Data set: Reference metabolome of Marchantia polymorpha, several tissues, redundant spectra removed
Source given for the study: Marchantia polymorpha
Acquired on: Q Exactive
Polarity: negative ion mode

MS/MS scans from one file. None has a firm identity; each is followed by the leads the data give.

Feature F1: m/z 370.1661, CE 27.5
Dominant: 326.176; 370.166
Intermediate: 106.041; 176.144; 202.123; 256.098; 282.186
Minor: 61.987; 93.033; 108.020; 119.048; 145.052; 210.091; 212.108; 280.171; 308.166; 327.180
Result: C21H24NO5-; most likely C21H25NO5 as [M-H]-. No structure assigned.
Peak formulas, by exact mass: 370.166: C21H24NO5- precursor; 326.176: C20H24NO3- (CO2 lost); 308.166: C20H22NO2- (CH2O3 lost); 282.186: C19H24NO- (C2O4 lost); 280.171: C19H22NO- (C2H2O4 lost); 256.098: C15H14NO3-; 212.108: C14H14NO-

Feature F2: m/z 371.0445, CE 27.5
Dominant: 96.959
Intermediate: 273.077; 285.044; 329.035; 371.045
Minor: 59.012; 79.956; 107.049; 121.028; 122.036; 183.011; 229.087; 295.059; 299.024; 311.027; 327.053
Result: Precursor loses C2H2O to 329.035, C3H2O3 to 285.044.

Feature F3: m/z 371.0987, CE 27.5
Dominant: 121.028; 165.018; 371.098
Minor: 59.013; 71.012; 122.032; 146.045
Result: C16H19O10-; most likely C16H20O10 as [M-H]-. No structure assigned.

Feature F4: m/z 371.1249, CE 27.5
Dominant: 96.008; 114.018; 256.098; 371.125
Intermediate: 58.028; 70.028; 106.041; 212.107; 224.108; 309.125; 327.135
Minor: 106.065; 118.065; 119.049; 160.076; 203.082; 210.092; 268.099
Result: Composition C19H19N2O6-; not identified further.

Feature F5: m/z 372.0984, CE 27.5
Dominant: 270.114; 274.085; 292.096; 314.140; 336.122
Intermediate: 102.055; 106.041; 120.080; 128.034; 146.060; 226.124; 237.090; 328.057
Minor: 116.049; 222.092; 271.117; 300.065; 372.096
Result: Precursor loses HCl to 336.122. Small ions: 106.041 C5H4N3-.

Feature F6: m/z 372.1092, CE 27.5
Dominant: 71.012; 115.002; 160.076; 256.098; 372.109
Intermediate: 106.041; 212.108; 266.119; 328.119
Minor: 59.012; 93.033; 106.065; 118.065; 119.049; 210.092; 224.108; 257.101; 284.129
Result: Tentative composition C19H18NO7-.

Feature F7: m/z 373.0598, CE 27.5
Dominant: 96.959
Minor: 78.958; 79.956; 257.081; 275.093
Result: Tentative composition C15H17O9S-.

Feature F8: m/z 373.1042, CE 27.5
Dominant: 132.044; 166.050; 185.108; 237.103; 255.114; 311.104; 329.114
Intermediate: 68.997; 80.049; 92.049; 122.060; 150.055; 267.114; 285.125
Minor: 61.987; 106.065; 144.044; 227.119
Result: Tentative composition C18H17N2O7-.
Ranked candidates for C18H18N2O7 [M-H]-: 21% Tyrosine-betaxanthin, O=C(O)C1=CC(=CC=NC(Cc2ccc(O)cc2)C(=O)O)CC(C(=O)O)N1; 79% other
Peak formulas, by exact mass: 329.114: C17H17N2O5- (CO2 lost); 311.104: C17H15N2O4- (CH2O3 lost); 285.125: C16H17N2O3- (C2O4 lost); 267.114: C16H15N2O2-; 255.114: C15H15N2O2-; 237.103: C15H13N2O-; 227.119: C14H15N2O-

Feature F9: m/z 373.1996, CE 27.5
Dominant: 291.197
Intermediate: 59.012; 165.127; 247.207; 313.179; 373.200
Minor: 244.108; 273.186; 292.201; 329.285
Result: Precursor loses C2H4O2 to 313.179.

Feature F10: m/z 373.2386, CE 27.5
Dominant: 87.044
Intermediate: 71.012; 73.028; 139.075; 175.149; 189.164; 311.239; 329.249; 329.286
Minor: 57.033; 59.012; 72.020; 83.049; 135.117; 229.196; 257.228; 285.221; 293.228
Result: Composition C23H33O4-; not identified further.

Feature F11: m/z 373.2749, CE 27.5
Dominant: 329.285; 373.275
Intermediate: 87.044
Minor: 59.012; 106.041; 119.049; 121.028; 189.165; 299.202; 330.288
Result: [M-H]- of C24H38O3; a weak lead is Ginkgolic acid ii, CCCCCCC=CCCCCCCCCCc1cccc(O)c1C(=O)O or something close to it.
Ranked candidates for C24H38O3 [M-H]-: 56% Ginkgolic acid ii, CCCCCCC=CCCCCCCCCCc1cccc(O)c1C(=O)O; 3% 18-(3-hydroxyphenyl)octadec-9-enoic acid, O=C(O)CCCCCCCC=CCCCCCCCCc1cccc(O)c1; 41% other
Peak formulas, by exact mass: 373.275: C24H37O3- precursor; 329.285: C23H37O- (CO2 lost)

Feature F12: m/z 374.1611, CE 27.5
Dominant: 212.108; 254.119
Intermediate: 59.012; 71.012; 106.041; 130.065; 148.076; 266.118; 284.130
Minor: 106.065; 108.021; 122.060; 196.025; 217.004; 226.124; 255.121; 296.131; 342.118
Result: Composition C20H24NO6-; not identified further.

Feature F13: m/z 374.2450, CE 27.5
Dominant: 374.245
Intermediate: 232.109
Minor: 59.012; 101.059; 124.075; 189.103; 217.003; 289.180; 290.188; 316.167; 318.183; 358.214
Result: [M-H]- of C21H33N3O3; best candidate, uncertain: CC(C)(C)C(=O)Nc1cc(NC(=O)C(C)(C)C)cc(NC(=O)C(C)(C)C)c1.
Ranked candidates for C21H33N3O3 [M-H]-: 64% CC(C)(C)C(=O)Nc1cc(NC(=O)C(C)(C)C)cc(NC(=O)C(C)(C)C)c1; 3% CC(C)(C)C(=O)Nc1ccc(NC(=O)C(C)(C)C)c(NC(=O)C(C)(C)C)c1; 33% other
Peak formulas, by exact mass: 374.245: C21H32N3O3- precursor; 358.214: C20H28N3O3- (CH4 lost); 318.183: C17H24N3O3- (C4H8 lost); 316.167: C17H22N3O3- (C4H10 lost); 290.188: C16H24N3O2- (C5H8O lost); 289.180: C16H23N3O2-•; 232.109: C12H14N3O2-; 189.103: C11H13N2O-

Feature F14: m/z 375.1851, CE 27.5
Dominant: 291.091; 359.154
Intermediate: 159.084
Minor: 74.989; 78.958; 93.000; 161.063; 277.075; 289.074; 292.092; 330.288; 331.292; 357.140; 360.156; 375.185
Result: Candidate ion formulas, none certain: C18H31O6S- 0.09.

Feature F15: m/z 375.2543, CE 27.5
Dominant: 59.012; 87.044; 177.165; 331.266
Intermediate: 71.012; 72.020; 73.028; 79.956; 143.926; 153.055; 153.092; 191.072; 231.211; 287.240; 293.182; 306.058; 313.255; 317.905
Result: Composition C23H35O4-; not identified further.

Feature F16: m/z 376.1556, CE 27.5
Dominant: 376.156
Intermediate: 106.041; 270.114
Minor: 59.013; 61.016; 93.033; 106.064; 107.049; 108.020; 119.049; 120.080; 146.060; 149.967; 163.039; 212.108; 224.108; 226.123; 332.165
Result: C23H22NO4-; most likely C23H23NO4 as [M-H]-. No structure assigned.

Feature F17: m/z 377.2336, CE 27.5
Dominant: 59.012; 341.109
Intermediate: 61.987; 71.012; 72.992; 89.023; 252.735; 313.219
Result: Tentative composition C22H33O5-. Some main peaks are unassigned, so the spectrum may be mixed.

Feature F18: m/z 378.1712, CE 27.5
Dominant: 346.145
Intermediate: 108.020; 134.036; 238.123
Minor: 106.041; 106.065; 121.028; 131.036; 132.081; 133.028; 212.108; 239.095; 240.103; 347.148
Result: Tentative composition C23H24NO4-.
Peak formulas, by exact mass: 346.145: C22H20NO3- (CH4O lost); 238.123: C16H16NO-

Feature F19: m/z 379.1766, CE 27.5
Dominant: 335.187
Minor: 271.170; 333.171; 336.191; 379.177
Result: Tentative composition C20H27O7-.
Peak formulas, by exact mass: 379.177: C20H27O7- precursor; 335.187: C19H27O5- (CO2 lost)

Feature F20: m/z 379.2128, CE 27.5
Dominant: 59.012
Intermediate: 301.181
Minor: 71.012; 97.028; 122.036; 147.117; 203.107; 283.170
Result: Composition C21H31O6-; not identified further.

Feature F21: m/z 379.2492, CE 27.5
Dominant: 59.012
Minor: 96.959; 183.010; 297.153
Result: C22H35O5-; most likely C22H36O5 as [M-H]-. No structure assigned.

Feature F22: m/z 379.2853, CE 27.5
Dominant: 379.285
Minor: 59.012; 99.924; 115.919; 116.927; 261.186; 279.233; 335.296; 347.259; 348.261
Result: C23H39O4-; most likely C23H40O4 as [M-H]-. No structure assigned.
Ranked candidates for C23H40O4 [M-H]-: 34% CCCCCCCCCCCCCCCCC1(O)C=CC(=O)C1C(=O)OC; 6% COC(=O)C1(C)CCCC2(C)C3CCC(C(C)C)C(CO)C3C(CO)CC12; 5% CCCCCC1(O)C(C)=C(C)C(=O)C1CCCCCCCCCC(=O)OC; 3% C=C1CCC2C(C)(C(=O)O)CCCC2(C)C1CCC(C)CCC(OC)OC (in silico); 52% other
Peak formulas, by exact mass: 379.285: C23H39O4- precursor; 347.259: C22H35O3- (CH4O lost); 335.296: C22H39O2- (CO2 lost); 279.233: C18H31O2-; 261.186: C17H25O2-

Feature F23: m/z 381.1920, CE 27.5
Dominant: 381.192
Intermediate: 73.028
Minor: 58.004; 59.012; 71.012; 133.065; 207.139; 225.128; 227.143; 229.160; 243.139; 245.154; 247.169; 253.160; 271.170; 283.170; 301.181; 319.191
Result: C20H29O7-; most likely C20H30O7 as [M-H]-. No structure assigned.

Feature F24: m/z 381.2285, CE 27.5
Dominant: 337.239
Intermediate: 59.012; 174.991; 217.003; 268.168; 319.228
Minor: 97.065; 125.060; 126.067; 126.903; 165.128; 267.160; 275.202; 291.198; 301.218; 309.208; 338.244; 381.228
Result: Tentative composition C21H33O6-.
Peak formulas, by exact mass: 381.228: C21H33O6- precursor; 337.239: C20H33O4- (CO2 lost); 319.228: C20H31O3- (CH2O3 lost); 309.208: C18H29O4- (C3H4O2 lost); 268.168: C15H24O4-•; 267.160: C15H23O4-

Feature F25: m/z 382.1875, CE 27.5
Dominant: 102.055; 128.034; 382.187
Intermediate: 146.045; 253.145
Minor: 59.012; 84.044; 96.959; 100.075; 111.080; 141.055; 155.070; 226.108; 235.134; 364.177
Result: C19H28NO7-; most likely C19H29NO7 as [M-H]-. No structure assigned.
